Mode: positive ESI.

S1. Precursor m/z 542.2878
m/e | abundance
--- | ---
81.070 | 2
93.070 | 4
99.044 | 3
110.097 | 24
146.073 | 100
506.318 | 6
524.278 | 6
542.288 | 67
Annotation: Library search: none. Ranked ion formulas (unconfirmed): C27H45NO8P+ 0.86. If C27H45NO8P+: main product ions: 524.278 C27H43NO7P+, 110.097 C7H12N+, 93.070 C7H9+. Eluted at 6.5 min.

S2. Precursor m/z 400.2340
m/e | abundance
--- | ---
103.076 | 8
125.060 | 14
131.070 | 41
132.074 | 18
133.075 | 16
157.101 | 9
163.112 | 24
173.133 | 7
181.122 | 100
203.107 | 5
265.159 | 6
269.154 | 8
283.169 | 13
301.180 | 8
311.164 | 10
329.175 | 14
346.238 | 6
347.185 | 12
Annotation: Likely formula C20H30O7 ([M+NH4]+, ion C20H34NO7+). A better scan would help confirm this. Eluted at 6.5 min.
Peak formulas, by exact mass: 347.185 C20H27O5+ (2 H2O + NH3 lost) | 329.175 C20H25O4+ (H9NO3 lost) | 311.164 C20H23O3+ (H11NO4 lost) | 301.180 C19H25O3+ (CH9NO4 lost) | 283.169 C19H23O2+ (CH11NO5 lost) | 269.154 C18H21O2+ (C2H13NO5 lost) | 265.159 C19H21O+ (CH13NO6 lost) | 203.107 C13H15O2+ (C7H19NO5 lost) | 181.122 C11H17O2+ | 173.133 C13H17+ | 163.112 C11H15O+ | 157.101 C12H13+ | 131.070 C6H11O3+ | 125.060 C7H9O2+ | 103.076 C5H11O2+

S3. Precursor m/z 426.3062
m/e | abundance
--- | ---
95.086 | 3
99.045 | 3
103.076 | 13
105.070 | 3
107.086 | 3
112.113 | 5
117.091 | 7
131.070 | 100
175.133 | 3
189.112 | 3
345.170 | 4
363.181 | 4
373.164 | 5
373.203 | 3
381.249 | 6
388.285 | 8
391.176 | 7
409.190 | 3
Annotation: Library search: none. Ranked ion formulas (unconfirmed): C20H44NO8+ 0.46. Small ions: 131.070 C6H11O3+, 117.091 C6H13O2+, 103.076 C5H11O2+. Eluted at 6.5 min.

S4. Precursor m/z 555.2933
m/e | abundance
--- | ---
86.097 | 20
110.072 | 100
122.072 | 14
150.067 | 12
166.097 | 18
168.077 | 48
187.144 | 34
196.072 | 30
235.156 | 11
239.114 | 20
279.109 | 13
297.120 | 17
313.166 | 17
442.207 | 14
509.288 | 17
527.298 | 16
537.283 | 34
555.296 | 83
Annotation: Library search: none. Ranked ion formulas (unconfirmed): C28H39N6O6+ 0.26. Precursor loses H2O to 537.283, CH2O2 to 509.288. Small ions: 168.077 C7H10N3O2+, 166.097 C8H12N3O+, 122.072 C6H8N3+, 110.072 C5H8N3+, 86.097 C5H12N+. Eluted at 6.7 min.

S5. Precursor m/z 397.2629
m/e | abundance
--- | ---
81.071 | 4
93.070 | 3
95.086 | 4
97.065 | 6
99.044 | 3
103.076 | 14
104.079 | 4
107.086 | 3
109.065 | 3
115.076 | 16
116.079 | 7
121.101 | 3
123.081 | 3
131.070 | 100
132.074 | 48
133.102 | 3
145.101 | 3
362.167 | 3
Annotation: Likely formula C18H34O8 ([M+NH4]+, ion C18H38NO8+). What was isolated is the M+1 isotope of that ion. Eluted at 6.7 min.

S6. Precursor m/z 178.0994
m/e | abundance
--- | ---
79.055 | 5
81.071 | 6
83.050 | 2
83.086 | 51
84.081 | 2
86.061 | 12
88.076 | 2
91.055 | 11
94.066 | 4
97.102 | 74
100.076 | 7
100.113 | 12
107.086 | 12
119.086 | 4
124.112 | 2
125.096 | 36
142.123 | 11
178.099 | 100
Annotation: [M+H]+ of C8H16ClNO; best candidate, uncertain: 8-chlorooctanamide, NC(=O)CCCCCCCCl. Eluted at 6.7 min.
Peak formulas, by exact mass: 178.099 C8H17ClNO+ (precursor) | 142.123 C8H16NO+ (HCl lost) | 100.113 C6H14N+ (C2H3ClO lost) | 100.076 C5H10NO+ (C3H7Cl lost) | 97.102 C7H13+ (CH4ClNO lost) | 86.061 C4H8NO+ (C4H9Cl lost) | 83.086 C6H11+ (C2H6ClNO lost) | 81.071 C6H9+ (C2H8ClNO lost) | 79.055 C6H7+ (C2H10ClNO lost)
Ranked candidates for C8H16ClNO [M+H]+: 8-chlorooctanamide, NC(=O)CCCCCCCCl, p=64% | none of these, p=36%

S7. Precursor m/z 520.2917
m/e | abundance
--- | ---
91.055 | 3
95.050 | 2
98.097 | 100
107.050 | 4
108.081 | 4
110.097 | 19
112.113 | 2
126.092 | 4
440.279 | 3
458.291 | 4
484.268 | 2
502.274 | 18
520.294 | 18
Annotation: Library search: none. Ranked ion formulas (unconfirmed): C28H42NO8+ 0.30. Small ions: 110.097 C7H12N+, 98.097 C6H12N+. Eluted at 6.7 min.

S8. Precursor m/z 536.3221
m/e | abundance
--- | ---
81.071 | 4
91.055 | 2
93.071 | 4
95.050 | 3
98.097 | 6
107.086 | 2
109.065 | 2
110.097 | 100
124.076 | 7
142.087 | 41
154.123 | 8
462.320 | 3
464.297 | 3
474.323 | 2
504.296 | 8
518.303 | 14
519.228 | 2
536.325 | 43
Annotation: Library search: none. Ranked ion formulas (unconfirmed): C29H46NO8+ 0.69. If C29H46NO8+: fragment formulas: 504.296 C28H42NO7+, 154.123 C9H16NO+, 93.071 C7H9+. Eluted at 6.7 min.

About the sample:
Source given for the study: environmental samples
Mass spectrometer: Q Exactive
Preparation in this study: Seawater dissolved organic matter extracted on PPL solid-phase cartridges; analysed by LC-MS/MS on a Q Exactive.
This injection: extract: PPL solid phase extraction; material: seawater dissolved organic matter (PPL extract); setting: coastal survey (SMART)
Study: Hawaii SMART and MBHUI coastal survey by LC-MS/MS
Tags: DOM, Hawaii, Non-targeted LC-MS/MS
MassIVE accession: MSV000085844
